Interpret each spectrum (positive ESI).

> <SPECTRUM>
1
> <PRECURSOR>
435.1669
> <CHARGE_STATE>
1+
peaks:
- 173.096 11 C12H13O+
- 201.092 12 C13H13O2+
- 211.112 12 C15H15O+
- 215.107 13 C14H15O2+
- 227.106 13 C15H15O2+
- 239.106 12 C16H15O2+
- 241.123 13 C16H17O2+
- 253.122 14 C17H17O2+
- 257.117 14 C16H17O3+
- 269.117 16 C17H17O3+
- 281.117 13 C18H17O3+
- 283.097 12 C17H15O4+
- 283.132 12 C18H19O3+
- 297.112 17 C18H17O4+
- 301.106 12 C17H17O5+
- 311.128 12 C19H19O4+
- 315.122 17 C18H19O5+
- 325.107 12 C19H17O5+
- 329.139 12 C19H21O5+
- 343.116 15 C19H19O6+ (loss of C3H8O3)
- 357.134 14 C20H21O6+ (loss of C2H6O3)
- 357.171 12 C21H25O5+ (loss of CH2O4)
- 373.164 16 C21H25O6+ (loss of CH2O3)
- 375.141 13
- 403.139 20 C21H23O8+ (loss of CH4O)
- 417.154 17 C22H25O8+ (loss of H2O)
- 419.170 18
- 435.163 100 C22H27O9+ precursor
-> Ion formula probably C22H27O9+. Retention 396 s.

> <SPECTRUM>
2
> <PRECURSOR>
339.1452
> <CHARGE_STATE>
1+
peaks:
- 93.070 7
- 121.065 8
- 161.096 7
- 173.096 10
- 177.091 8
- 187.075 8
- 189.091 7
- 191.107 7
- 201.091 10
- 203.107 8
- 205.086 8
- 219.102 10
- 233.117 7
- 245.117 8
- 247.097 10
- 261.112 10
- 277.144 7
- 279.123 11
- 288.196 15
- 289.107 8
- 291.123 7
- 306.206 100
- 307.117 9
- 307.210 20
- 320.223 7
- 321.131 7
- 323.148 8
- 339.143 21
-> Ion C17H23O7+, likely [M+H]+ of C17H22O7; structure open. Much of the strong signal is not assigned to this ion. Retention 396 s.

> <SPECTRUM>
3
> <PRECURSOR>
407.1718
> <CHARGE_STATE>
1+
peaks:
- 109.065 17 C7H9O+
- 201.091 17 C13H13O2+
- 213.092 23 C14H13O2+
- 227.107 26 C15H15O2+
- 229.122 19 C15H17O2+
- 241.086 16 C15H13O3+
- 241.122 22 C16H17O2+
- 243.102 21 C15H15O3+
- 245.118 19 C15H17O3+
- 255.102 22 C16H15O3+
- 257.118 24 C16H17O3+
- 269.117 21 C17H17O3+
- 271.133 17 C17H19O3+
- 273.112 17 C16H17O4+
- 287.127 21 C17H19O4+
- 297.112 17 C18H17O4+
- 301.143 23 C18H21O4+
- 311.128 17 C19H19O4+ (loss of C2H8O4)
- 313.144 20 C19H21O4+ (loss of C2H6O4)
- 315.122 22 C18H19O5+ (loss of C3H8O3)
- 329.138 28 C19H21O5+ (loss of C2H6O3)
- 347.146 23
- 357.134 22 C20H21O6+ (loss of CH6O2)
- 375.142 26
- 389.158 26 C21H25O7+ (loss of H2O)
- 391.176 18
- 405.151 29
- 407.169 100 C21H27O8+ precursor
-> Ion formula probably C21H27O8+. Retention 397 s.
Possible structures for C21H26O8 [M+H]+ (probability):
  Ailantinol A, COC(=O)C(C)C1CC(=O)OC2CC3C(C)=CC(=O)C(O)C3(C)C3C(=O)OCC213 0.20
  none of these 0.80

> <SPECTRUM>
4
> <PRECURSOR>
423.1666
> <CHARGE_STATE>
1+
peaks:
- 215.107 19 C14H15O2+
- 227.107 23 C15H15O2+
- 229.086 22 C14H13O3+
- 239.107 18 C16H15O2+
- 241.122 20 C16H17O2+
- 243.102 20 C15H15O3+
- 257.117 25 C16H17O3+
- 273.113 22 C16H17O4+
- 285.113 36 C17H17O4+
- 299.127 22 C18H19O4+
- 301.144 19 C18H21O4+
- 303.122 23 C17H19O5+
- 313.107 25 C18H17O5+
- 327.123 18 C19H19O5+ (loss of C2H8O4)
- 329.138 19 C19H21O5+ (loss of C2H6O4)
- 331.117 21 C18H19O6+ (loss of C3H8O3)
- 343.153 19 C20H23O5+ (loss of CH4O4)
- 345.133 29 C19H21O6+ (loss of C2H6O3)
- 363.142 23
- 373.128 25 C20H21O7+ (loss of CH6O2)
- 375.144 21 C20H23O7+ (loss of CH4O2)
- 389.157 24
- 391.139 24 C20H23O8+ (loss of CH4O)
- 405.154 30 C21H25O8+ (loss of H2O)
- 407.170 26
- 421.147 43
- 421.187 34
- 423.164 100 C21H27O9+ precursor
-> Ion C21H27O9+, likely [M+H]+ of C21H26O9; structure open. Retention 398 s.

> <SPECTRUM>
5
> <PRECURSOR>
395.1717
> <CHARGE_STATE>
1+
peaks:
- 135.081 37 C9H11O+
- 173.096 37 C12H13O+
- 189.091 37 C12H13O2+
- 201.091 39 C13H13O2+
- 215.107 41 C14H15O2+
- 229.086 39 C14H13O3+
- 229.122 40 C15H17O2+
- 243.102 41 C15H15O3+
- 245.117 40 C15H17O3+
- 257.117 64 C16H17O3+
- 259.097 45 C15H15O4+
- 261.112 36 C15H17O4+
- 271.096 38
- 271.133 41 C17H19O3+
- 273.112 45 C16H17O4+
- 275.127 41 C16H19O4+
- 285.112 61 C17H17O4+
- 289.107 41 C16H17O5+
- 299.128 44 C18H19O4+ (loss of C2H8O4)
- 303.121 47
- 317.138 58 C18H21O5+ (loss of C2H6O3)
- 345.132 46 C19H21O6+ (loss of CH6O2)
- 363.104 36
- 363.142 51
- 377.159 82 C20H25O7+ (loss of H2O)
- 379.137 36
- 379.174 38
- 395.169 100 C20H27O8+ precursor
-> Ion formula probably C20H27O8+. Retention 398 s.

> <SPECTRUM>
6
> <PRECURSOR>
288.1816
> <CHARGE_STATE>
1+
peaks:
- 107.086 16 C8H11+
- 109.065 24 C7H9O+
- 125.096 55 C8H13O+
- 143.086 12 C11H11+
- 155.070 93 C8H11O3+
- 157.101 15 C12H13+
- 163.075 16
- 169.101 12 C13H13+
- 173.096 13 C12H13O+
- 185.096 18 C13H13O+
- 187.097 12 C9H15O4+
- 195.102 14 C11H15O3+ (loss of C3H11NO2)
- 199.112 16 C14H15O+ (loss of H11NO4)
- 201.091 17
- 203.107 26 C13H15O2+ (loss of CH11NO3)
- 213.091 14
- 213.112 100 C11H17O4+ (loss of C3H9NO)
- 215.107 16
- 221.117 52 C13H17O3+ (loss of CH9NO2)
- 227.070 16
- 227.107 33
- 229.086 21
- 229.122 24
- 237.112 14
- 239.128 75 C13H19O4+ (loss of CH7NO)
- 243.138 13
- 257.116 12
- 273.133 37
-> Ion formula probably C14H26NO5+. Retention 399 s.

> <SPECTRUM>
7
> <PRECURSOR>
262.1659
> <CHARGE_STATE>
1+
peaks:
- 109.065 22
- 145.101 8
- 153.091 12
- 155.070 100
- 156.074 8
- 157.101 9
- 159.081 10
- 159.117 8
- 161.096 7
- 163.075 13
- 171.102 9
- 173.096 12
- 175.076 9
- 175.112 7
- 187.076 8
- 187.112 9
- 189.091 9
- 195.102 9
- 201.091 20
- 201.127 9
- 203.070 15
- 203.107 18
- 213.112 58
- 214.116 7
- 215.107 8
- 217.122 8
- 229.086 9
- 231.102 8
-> Ion formula C12H24NO5+; adduct and structure open. This scan alone may not settle the call. Retention 399 s.

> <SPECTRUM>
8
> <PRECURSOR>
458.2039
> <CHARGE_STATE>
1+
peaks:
- 155.070 49 C8H11O3+
- 167.070 50 C9H11O3+
- 173.096 55 C12H13O+
- 175.075 45 C11H11O2+
- 187.112 44 C13H15O+
- 201.091 44 C13H13O2+
- 203.106 46 C13H15O2+
- 205.086 44 C12H13O3+
- 211.111 47 C15H15O+
- 239.106 47 C16H15O2+
- 243.102 66 C15H15O3+
- 257.080 44
- 259.096 51
- 265.123 46 C18H17O2+
- 271.096 53
- 273.112 60
- 275.091 44
- 277.106 51 C15H17O5+
- 287.090 50
- 303.122 53
- 311.127 53 C19H19O4+
- 319.117 45
- 331.116 71 C18H19O6+
- 363.142 69 C19H23O7+ (loss of C2H9NO3)
- 391.139 72 C20H23O8+ (loss of CH9NO2)
- 391.175 44
- 409.149 100 C20H25O9+ (loss of CH7NO)
- 423.164 65 C21H27O9+ (loss of H2O + NH3)
-> Ion formula probably C21H32NO10+. This scan alone may not settle the call. Retention 402 s.

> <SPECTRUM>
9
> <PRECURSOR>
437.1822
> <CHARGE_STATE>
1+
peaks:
- 227.106 29 C15H15O2+
- 239.107 24 C16H15O2+
- 255.102 23 C16H15O3+
- 269.117 24 C17H17O3+
- 271.097 23 C16H15O4+
- 271.133 27 C17H19O3+
- 283.133 22 C18H19O3+
- 285.112 31 C17H17O4+
- 299.091 22
- 299.127 30 C18H19O4+
- 315.122 22 C18H19O5+
- 317.138 21 C18H21O5+
- 327.123 24 C19H19O5+
- 341.138 20 C20H21O5+ (loss of C2H8O4)
- 343.118 22 C19H19O6+ (loss of C3H10O3)
- 343.154 22 C20H23O5+ (loss of C2H6O4)
- 345.134 20 C19H21O6+ (loss of C3H8O3)
- 359.150 34 C20H23O6+ (loss of C2H6O3)
- 361.127 22 C19H21O7+ (loss of C3H8O2)
- 387.145 23 C21H23O7+ (loss of CH6O2)
- 391.175 21 C21H27O7+ (loss of CH2O2)
- 403.176 21
- 405.117 23
- 405.155 24 C21H25O8+ (loss of CH4O)
- 419.170 28 C22H27O8+ (loss of H2O)
- 435.163 35
- 435.200 29
- 437.179 100 C22H29O9+ precursor
-> Ion formula probably C22H29O9+. Retention 402 s.
Possible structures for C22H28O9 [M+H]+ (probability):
  CCOC(=O)C12OCC34C(CC5C(C)=C(O)C(=O)CC5(C)C3C(O)C1O)OC(=O)CC24 0.13
  COC(=O)C(CC(=O)O)C1(C)CCC2C(=O)OC(c3ccoc3)CC2(C)C1C(=O)OC 0.05
  COC(=O)CC(C(=O)OC)C1(C)CCC2C(=O)OC(c3ccoc3)CC2C1C(=O)OC 0.04
  none of these 0.78

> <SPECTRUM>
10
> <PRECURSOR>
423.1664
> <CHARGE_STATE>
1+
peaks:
- 201.091 23 C13H13O2+
- 227.107 22 C15H15O2+
- 243.102 25 C15H15O3+
- 245.117 22 C15H17O3+
- 255.101 23 C16H15O3+
- 257.117 28 C16H17O3+
- 271.097 26 C16H15O4+
- 283.133 28 C18H19O3+
- 285.112 31 C17H17O4+
- 287.127 29 C17H19O4+
- 299.127 23 C18H19O4+
- 303.122 29 C17H19O5+
- 313.107 26 C18H17O5+
- 315.122 26 C18H19O5+
- 317.138 23 C18H21O5+
- 329.139 27 C19H21O5+ (loss of C2H6O4)
- 331.117 32 C18H19O6+ (loss of C3H8O3)
- 345.133 39 C19H21O6+ (loss of C2H6O3)
- 347.148 23 C19H23O6+ (loss of C2H4O3)
- 361.163 23
- 375.143 26 C20H23O7+ (loss of CH4O2)
- 389.160 29
- 391.136 23
- 405.155 37 C21H25O8+ (loss of H2O)
- 407.170 29
- 421.148 45
- 421.185 33
- 423.163 100 C21H27O9+ precursor
-> Ion C21H27O9+, likely [M+H]+ of C21H26O9; structure open. Retention 403 s.

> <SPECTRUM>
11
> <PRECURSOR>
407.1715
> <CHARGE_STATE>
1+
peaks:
- 94.066 17
- 173.096 16 C12H13O+
- 187.075 16 C12H11O2+
- 201.091 17 C13H13O2+
- 215.107 22 C14H15O2+
- 225.091 17 C15H13O2+
- 227.107 20 C15H15O2+
- 241.122 19 C16H17O2+
- 243.101 21 C15H15O3+
- 255.101 22 C16H15O3+
- 257.117 18 C16H17O3+
- 269.117 21 C17H17O3+
- 271.096 17 C16H15O4+
- 271.133 16 C17H19O3+
- 273.112 18 C16H17O4+
- 283.133 16 C18H19O3+
- 285.112 20 C17H17O4+
- 287.127 27 C17H19O4+
- 301.107 18 C17H17O5+
- 301.143 21 C18H21O4+
- 315.122 17 C18H19O5+ (loss of C3H8O3)
- 329.139 24 C19H21O5+ (loss of C2H6O3)
- 347.147 18
- 375.141 23
- 389.160 21 C21H25O7+ (loss of H2O)
- 405.154 39
- 405.191 16
- 407.169 100 C21H27O8+ precursor
-> Ion formula probably C21H27O8+. Retention 403 s.

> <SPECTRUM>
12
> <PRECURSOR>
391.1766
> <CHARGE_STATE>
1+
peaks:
- 187.112 19 C13H15O+
- 201.091 20 C13H13O2+
- 213.091 21 C14H13O2+
- 219.102 20 C13H15O3+
- 227.107 26 C15H15O2+
- 229.123 25 C15H17O2+
- 239.106 20 C16H15O2+
- 241.122 23 C16H17O2+
- 243.102 21 C15H15O3+
- 253.122 23 C17H17O2+
- 255.102 20 C16H15O3+
- 257.117 25 C16H17O3+
- 271.096 26 C16H15O4+
- 271.133 25 C17H19O3+
- 273.113 19 C16H17O4+
- 285.112 31 C17H17O4+
- 285.149 25 C18H21O3+
- 299.128 27 C18H19O4+ (loss of C3H8O3)
- 313.109 21 C18H17O5+ (loss of C3H10O2)
- 313.144 27 C19H21O4+ (loss of C2H6O3)
- 315.123 22 C18H19O5+ (loss of C3H8O2)
- 331.117 26 C18H19O6+ (loss of C3H8O)
- 331.153 30 C19H23O5+ (loss of C2H4O2)
- 359.111 22
- 359.148 30 C20H23O6+ (loss of CH4O)
- 373.165 26 C21H25O6+ (loss of H2O)
- 389.246 38
- 391.174 100 C21H27O7+ precursor
-> Ion C21H27O7+, likely [M+H]+ of C21H26O7; structure open. Retention 405 s.

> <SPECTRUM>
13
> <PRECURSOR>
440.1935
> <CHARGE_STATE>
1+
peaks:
- 83.050 65 C5H7O+
- 215.107 63 C14H15O2+
- 227.107 72 C15H15O2+
- 243.102 87 C15H15O3+
- 255.102 72
- 257.117 69 C16H17O3+
- 259.097 78 C15H15O4+
- 259.133 70 C16H19O3+
- 269.117 77
- 271.097 85
- 273.113 76 C16H17O4+
- 285.112 89
- 289.106 70 C16H17O5+
- 301.144 69 C18H21O4+
- 303.122 65 C17H19O5+
- 315.122 76 C18H19O5+
- 317.138 84 C18H21O5+
- 329.138 68 C19H21O5+
- 331.117 79 C18H19O6+
- 345.133 70 C19H21O6+ (loss of C2H9NO3)
- 347.148 68 C19H23O6+ (loss of C2H7NO3)
- 363.142 68
- 389.159 83
- 391.139 87 C20H23O8+ (loss of CH7NO)
- 405.154 76 C21H25O8+ (loss of H2O + NH3)
- 407.132 63
- 423.165 100 C21H27O9+ (loss of NH3)
- 440.189 63 C21H30NO9+ precursor
-> Ion formula probably C21H30NO9+. Retention 405 s.

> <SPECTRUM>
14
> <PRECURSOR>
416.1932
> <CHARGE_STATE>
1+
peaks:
- 83.050 49 C5H7O+
- 177.091 50 C11H13O2+
- 189.091 56 C12H13O2+
- 201.092 49 C13H13O2+
- 217.086 64 C13H13O3+
- 227.107 56 C15H15O2+
- 229.086 51
- 239.107 49 C16H15O2+
- 245.080 54
- 247.097 59
- 253.122 56 C17H17O2+
- 261.113 66
- 269.118 58 C17H17O3+
- 277.107 53
- 279.102 49
- 281.117 53 C18H17O3+
- 283.133 50 C18H19O3+
- 289.107 58 C16H17O5+
- 297.114 51 C18H17O4+
- 311.128 54
- 321.133 67 C17H21O6+ (loss of C2H9NO3)
- 325.145 53
- 329.138 50
- 349.127 51 C18H21O7+ (loss of CH9NO2)
- 355.155 58
- 357.133 68
- 367.137 50
- 414.265 100
-> Ion formula probably C19H30NO9+. This ion alone may not settle the call. Retention 405 s.

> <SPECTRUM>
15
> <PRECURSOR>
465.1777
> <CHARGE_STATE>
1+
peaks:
- 109.065 14 C7H9O+
- 147.081 13 C10H11O+
- 201.091 12 C13H13O2+
- 217.086 13 C13H13O3+
- 243.102 14 C15H15O3+
- 255.102 13 C16H15O3+
- 267.101 13 C17H15O3+
- 269.117 13 C17H17O3+
- 281.118 13 C18H17O3+
- 283.097 13 C17H15O4+
- 283.133 14 C18H19O3+
- 285.112 16 C17H17O4+
- 297.112 14 C18H17O4+
- 299.128 15 C18H19O4+
- 311.128 15 C19H19O4+
- 327.123 17 C19H19O5+
- 329.139 13 C19H21O5+
- 343.154 14 C20H23O5+
- 371.147 16
- 387.144 14 C21H23O7+ (loss of C2H6O3)
- 389.159 18 C21H25O7+ (loss of C2H4O3)
- 415.139 14 C22H23O8+ (loss of CH6O2)
- 417.154 15 C22H25O8+ (loss of CH4O2)
- 431.172 14
- 433.150 15 C22H25O9+ (loss of CH4O)
- 463.157 23
- 463.195 23
- 465.174 100 C23H29O10+ precursor
-> Ion formula probably C23H29O10+. Retention 405 s.

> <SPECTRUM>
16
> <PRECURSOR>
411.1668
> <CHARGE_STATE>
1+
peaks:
- 215.107 40 C14H15O2+
- 219.102 40 C13H15O3+
- 231.102 53 C14H15O3+
- 243.103 39 C15H15O3+
- 245.117 45 C15H17O3+
- 255.102 42
- 257.117 55 C16H17O3+
- 259.098 52 C15H15O4+
- 273.112 65 C16H17O4+
- 275.128 45 C16H19O4+
- 287.128 42 C17H19O4+
- 291.123 51 C16H19O5+
- 301.107 48 C17H17O5+
- 305.137 42 C17H21O5+
- 315.123 54 C18H19O5+ (loss of C2H8O4)
- 317.138 65 C18H21O5+ (loss of C2H6O4)
- 333.132 63 C18H21O6+ (loss of C2H6O3)
- 335.148 41 C18H23O6+ (loss of C2H4O3)
- 345.134 43 C19H21O6+ (loss of CH6O3)
- 349.164 39 C19H25O6+ (loss of CH2O3)
- 361.129 68 C19H21O7+ (loss of CH6O2)
- 363.143 64 C19H23O7+ (loss of CH4O2)
- 375.182 41
- 377.159 71
- 393.155 73 C20H25O8+ (loss of H2O)
- 393.275 100
- 395.170 61
- 411.162 82 C20H27O9+ precursor
-> Ion C20H27O9+, likely [M+H]+ of C20H26O9; structure open. Retention 406 s.

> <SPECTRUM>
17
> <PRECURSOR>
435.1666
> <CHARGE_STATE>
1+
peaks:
- 201.091 12 C13H13O2+
- 211.112 11 C15H15O+
- 225.127 11 C16H17O+
- 241.122 11 C16H17O2+
- 243.102 13 C15H15O3+
- 253.121 12
- 257.117 13 C16H17O3+
- 267.101 12 C17H15O3+
- 269.117 16 C17H17O3+
- 271.096 11 C16H15O4+
- 283.097 13 C17H15O4+
- 297.112 15 C18H17O4+
- 299.128 14 C18H19O4+
- 315.122 16 C18H19O5+
- 329.138 12 C19H21O5+
- 341.138 11 C20H21O5+ (loss of C2H6O4)
- 343.117 12 C19H19O6+ (loss of C3H8O3)
- 357.133 14 C20H21O6+ (loss of C2H6O3)
- 373.164 12 C21H25O6+ (loss of CH2O3)
- 375.144 13 C20H23O7+ (loss of C2H4O2)
- 387.143 12 C21H23O7+ (loss of CH4O2)
- 403.138 15 C21H23O8+ (loss of CH4O)
- 405.154 14 C21H25O8+ (loss of CH2O)
- 417.155 13 C22H25O8+ (loss of H2O)
- 417.190 12
- 419.171 14
- 433.185 18
- 435.163 100 C22H27O9+ precursor
-> Ion formula probably C22H27O9+. Retention 406 s.

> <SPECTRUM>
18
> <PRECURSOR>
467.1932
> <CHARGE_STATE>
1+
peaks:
- 167.070 31 C9H11O3+
- 227.106 31 C15H15O2+
- 231.101 29 C14H15O3+
- 241.122 31 C16H17O2+
- 243.102 29 C15H15O3+
- 255.101 43 C16H15O3+
- 269.117 43 C17H17O3+
- 281.117 30
- 285.112 29 C17H17O4+
- 311.127 32
- 313.143 29 C19H21O4+
- 329.138 31 C19H21O5+
- 341.138 29 C20H21O5+
- 357.132 33 C20H21O6+
- 371.148 33 C21H23O6+ (loss of C2H8O4)
- 373.128 35 C20H21O7+ (loss of C3H10O3)
- 389.160 31 C21H25O7+ (loss of C2H6O3)
- 391.139 31 C20H23O8+ (loss of C3H8O2)
- 399.144 30 C22H23O7+ (loss of CH8O3)
- 417.154 42 C22H25O8+ (loss of CH6O2)
- 419.133 30 C21H23O9+ (loss of C2H8O)
- 431.169 34 C23H27O8+ (loss of 2 H2O)
- 433.149 38 C22H25O9+ (loss of CH6O)
- 434.183 31
- 449.181 41 C23H29O9+ (loss of H2O)
- 465.173 44
- 465.297 31
- 467.190 100 C23H31O10+ precursor
-> Ion formula probably C23H31O10+. Retention 406 s.

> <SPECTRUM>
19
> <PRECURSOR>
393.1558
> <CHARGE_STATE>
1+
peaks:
- 201.091 21 C13H13O2+
- 211.112 18 C15H15O+
- 213.091 25 C14H13O2+
- 217.086 17 C13H13O3+
- 227.107 27 C15H15O2+
- 229.086 18 C14H13O3+
- 229.123 24 C15H17O2+
- 231.102 20 C14H15O3+
- 241.122 20 C16H17O2+
- 243.102 19 C15H15O3+
- 245.117 21 C15H17O3+
- 255.101 30 C16H15O3+
- 257.117 25 C16H17O3+
- 269.117 20 C17H17O3+
- 273.112 22 C16H17O4+
- 287.128 24 C17H19O4+
- 299.128 26 C18H19O4+ (loss of C2H6O4)
- 301.107 22 C17H17O5+ (loss of C3H8O3)
- 301.143 18 C18H21O4+ (loss of C2H4O4)
- 315.122 29 C18H19O5+ (loss of C2H6O3)
- 317.137 21 C18H21O5+ (loss of C2H4O3)
- 331.153 20 C19H23O5+ (loss of CH2O3)
- 333.133 36 C18H21O6+ (loss of C2H4O2)
- 361.126 32
- 375.143 20 C20H23O7+ (loss of H2O)
- 391.136 19
- 391.173 28
- 393.153 100 C20H25O8+ precursor
-> Ion C20H25O8+, likely [M+H]+ of C20H24O8; structure open. Retention 407 s.

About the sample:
Listed for the study as a whole: Synechococcus, environmental samples
Mass spectrometer: Q Exactive HF-X
Preparation in this study: Solid-phase extracted (PPL) marine DOM samples; LC-MS/MS on Q Exactive HF-X, positive ionisation, MS2 acquisition.
Method: positive mode, MS2, Q Exactive HF-X
Project: DOM Interlab-LCMS 2021 - lab 18
Tags: DOM, Interlab LCMS
